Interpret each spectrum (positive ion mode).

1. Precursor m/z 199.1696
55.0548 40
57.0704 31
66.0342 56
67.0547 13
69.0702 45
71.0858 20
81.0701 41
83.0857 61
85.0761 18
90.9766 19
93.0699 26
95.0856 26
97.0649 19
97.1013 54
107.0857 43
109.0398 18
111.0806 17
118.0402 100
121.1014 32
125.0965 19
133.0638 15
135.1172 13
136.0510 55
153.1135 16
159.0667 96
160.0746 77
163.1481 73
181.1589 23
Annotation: Precursor loses H2O to 181.1589, 2 H2O to 163.1481. By mass alone: 125.0965 C8H13O+, 111.0806 C7H11O+, 97.1013 C7H13+, 97.0649 C6H9O+, 95.0856 C7H11+, 83.0857 C6H11+, 81.0701 C6H9+, 71.0858 C5H11+, 69.0702 C5H9+, 67.0547 C5H7+, 57.0704 C4H9+, 55.0548 C4H7+. Retention time: 7.4 min.

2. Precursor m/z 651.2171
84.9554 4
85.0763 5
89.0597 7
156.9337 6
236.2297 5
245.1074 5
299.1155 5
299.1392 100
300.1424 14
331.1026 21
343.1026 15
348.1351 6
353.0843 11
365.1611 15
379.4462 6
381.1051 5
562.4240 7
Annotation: By mass alone: 89.0597 C4H9O2+, 85.0763 C4H9N2+. Retention time: 7.4 min.

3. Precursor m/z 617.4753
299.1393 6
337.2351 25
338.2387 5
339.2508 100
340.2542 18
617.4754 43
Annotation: Ion C36H66NaO6+, likely [M+Na]+ of C36H66O6; structure open. Retention time: 7.3 min.
Fragment ions: 617.4754: C36H66NaO6+ precursor | 339.2508: C18H36NaO4+ | 337.2351: C18H34NaO4+

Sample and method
Sample origin: Homo sapiens
MS platform: Q Exactive
Study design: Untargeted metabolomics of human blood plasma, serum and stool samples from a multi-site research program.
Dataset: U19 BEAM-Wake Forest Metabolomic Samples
Tags: Serum, Plasma, Fecal
